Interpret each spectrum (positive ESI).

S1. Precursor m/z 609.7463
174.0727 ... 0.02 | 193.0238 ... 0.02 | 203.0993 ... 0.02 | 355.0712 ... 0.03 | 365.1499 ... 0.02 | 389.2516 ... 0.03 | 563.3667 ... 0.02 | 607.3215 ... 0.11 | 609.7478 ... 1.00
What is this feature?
Likely siloxane background ion. This scan alone may not settle the call. Observed at 623 s.

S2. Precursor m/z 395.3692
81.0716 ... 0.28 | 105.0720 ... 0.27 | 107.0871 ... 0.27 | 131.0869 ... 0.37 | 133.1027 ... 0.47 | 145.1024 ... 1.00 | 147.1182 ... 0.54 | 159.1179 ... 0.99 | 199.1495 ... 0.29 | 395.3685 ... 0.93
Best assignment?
Best ion formula, uncertain: C29H47+. Likely class: Steroids and steroid derivatives. Observed at 547 s.
Peaks:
  81.0716 C6H9+
  107.0871 C8H11+
  131.0869 C10H11+
  133.1027 C10H13+
  145.1024 C11H13+
  147.1182 C11H15+
  159.1179 C12H15+
  199.1495 C15H19+
  395.3685 C29H47+ (precursor)
Chance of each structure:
  0.19 Ikshusterol, CCC(CCC(C)C1CCC2C3C(O)C=C4CC(O)CCC4(C)C3CCC12C)C(C)C as [M+H-2H2O]+
  0.04 Stigmast-4-ene-3,6-diol, CCC(CCC(C)C1CCC2C3CC(O)C4=CC(O)CCC4(C)C3CCC12C)C(C)C as [M+H-2H2O]+
  0.04 CCC(CCC(C)C1CCC2C3C=CC4=CC=CCC4(C)C3CCC12C)C(C)C as [M+H]+
  0.73 not listed

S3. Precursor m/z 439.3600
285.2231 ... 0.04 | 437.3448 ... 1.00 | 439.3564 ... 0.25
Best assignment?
Ion C30H47O2+, likely [M+H]+ of C30H46O2; structure open. Observed at 526 s.

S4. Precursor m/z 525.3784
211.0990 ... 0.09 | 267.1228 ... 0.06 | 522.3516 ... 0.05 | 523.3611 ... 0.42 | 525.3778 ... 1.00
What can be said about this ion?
Ion C28H54NaO7+, likely [M+Na]+ of C28H54O7; structure open. Observed at 506 s.

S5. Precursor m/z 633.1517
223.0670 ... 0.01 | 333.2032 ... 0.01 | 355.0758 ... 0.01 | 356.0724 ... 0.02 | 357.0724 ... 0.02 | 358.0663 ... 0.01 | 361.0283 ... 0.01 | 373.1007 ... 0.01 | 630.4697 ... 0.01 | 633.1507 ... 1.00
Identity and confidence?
Likely siloxane background ion. This scan alone may not settle the call. Observed at 536 s.

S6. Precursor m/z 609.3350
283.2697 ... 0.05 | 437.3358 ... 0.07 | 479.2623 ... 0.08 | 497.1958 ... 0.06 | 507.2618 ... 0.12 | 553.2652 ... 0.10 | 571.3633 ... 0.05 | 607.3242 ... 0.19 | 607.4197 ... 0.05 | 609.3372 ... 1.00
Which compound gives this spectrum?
Likely siloxane background ion. This scan alone may not settle the call. Observed at 514 s.

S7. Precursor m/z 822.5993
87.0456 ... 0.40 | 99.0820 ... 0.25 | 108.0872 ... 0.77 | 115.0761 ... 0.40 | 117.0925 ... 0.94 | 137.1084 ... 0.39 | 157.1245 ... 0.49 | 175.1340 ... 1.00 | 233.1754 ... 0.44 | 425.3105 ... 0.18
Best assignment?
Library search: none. No formula scored well. By mass alone: 157.1245 C9H17O2+, 137.1084 C8H13N2+, 87.0456 C4H7O2+. Observed at 600 s.

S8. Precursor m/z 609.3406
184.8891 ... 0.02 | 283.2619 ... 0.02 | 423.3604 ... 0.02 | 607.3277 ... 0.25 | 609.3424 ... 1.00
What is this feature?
Best ion formula, uncertain: C34H50NaO8+. Observed at 552 s.

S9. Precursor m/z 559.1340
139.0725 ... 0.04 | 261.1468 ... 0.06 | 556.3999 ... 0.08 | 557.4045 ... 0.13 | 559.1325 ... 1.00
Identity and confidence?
Likely siloxane background ion. This scan alone may not settle the call. Observed at 502 s.

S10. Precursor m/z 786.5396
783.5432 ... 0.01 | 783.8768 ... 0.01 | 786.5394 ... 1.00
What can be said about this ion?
Best ion formula, uncertain: C44H78NNaO7P+. Another ion of the same compound would help confirm this. Observed at 573 s.

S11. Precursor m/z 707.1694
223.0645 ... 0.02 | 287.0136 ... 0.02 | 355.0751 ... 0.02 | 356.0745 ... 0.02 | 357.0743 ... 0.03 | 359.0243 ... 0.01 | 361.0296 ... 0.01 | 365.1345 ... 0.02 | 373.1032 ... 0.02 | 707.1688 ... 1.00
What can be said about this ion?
Likely siloxane background ion. This scan alone may not settle the call. Observed at 567 s.

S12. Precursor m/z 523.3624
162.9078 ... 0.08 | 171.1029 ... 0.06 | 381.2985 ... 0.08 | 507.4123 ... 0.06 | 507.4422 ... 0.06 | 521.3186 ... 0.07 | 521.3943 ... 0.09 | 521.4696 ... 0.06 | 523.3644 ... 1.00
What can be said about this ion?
Best ion formula, uncertain: C28H52NaO7+. This scan alone may not settle the call. Observed at 509 s.

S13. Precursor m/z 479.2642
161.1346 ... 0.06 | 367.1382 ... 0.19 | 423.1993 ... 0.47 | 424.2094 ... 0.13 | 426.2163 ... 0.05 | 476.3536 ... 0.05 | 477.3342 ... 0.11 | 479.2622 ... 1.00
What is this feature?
Ion C24H40NaO8+, likely [M+Na]+ of C24H40O8; structure open. This scan alone may not settle the call. Observed at 490 s.
Peaks:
  161.1346 C12H17+
  367.1382 C16H24NaO8+
  423.1993 C20H32NaO8+
  479.2622 C24H40NaO8+ (precursor)
Chance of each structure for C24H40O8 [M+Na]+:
  0.30 CC(C)(C)OC(=O)CCOCCOCCOCCOCCOCCOCc1ccccc1
  0.70 not listed

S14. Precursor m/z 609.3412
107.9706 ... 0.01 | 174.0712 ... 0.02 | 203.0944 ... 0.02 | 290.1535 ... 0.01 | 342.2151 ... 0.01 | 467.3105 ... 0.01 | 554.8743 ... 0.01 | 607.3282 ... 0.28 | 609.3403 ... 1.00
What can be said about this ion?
Best ion formula, uncertain: C34H50NaO8+. This scan alone may not settle the call. Observed at 617 s.

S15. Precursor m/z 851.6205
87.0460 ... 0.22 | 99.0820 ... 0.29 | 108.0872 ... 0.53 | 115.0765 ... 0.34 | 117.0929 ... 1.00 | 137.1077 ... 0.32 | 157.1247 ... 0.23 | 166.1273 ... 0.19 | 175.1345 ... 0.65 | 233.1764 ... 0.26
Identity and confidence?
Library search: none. No formula scored well. By mass alone: 117.0929 C6H13O2+, 87.0460 C4H7O2+. Observed at 613 s.

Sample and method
Source: Homo sapiens
Acquired on: maXis
Clinical group: pregnant
Treatment: after probiotic supplement
Material: rectal swab
Method: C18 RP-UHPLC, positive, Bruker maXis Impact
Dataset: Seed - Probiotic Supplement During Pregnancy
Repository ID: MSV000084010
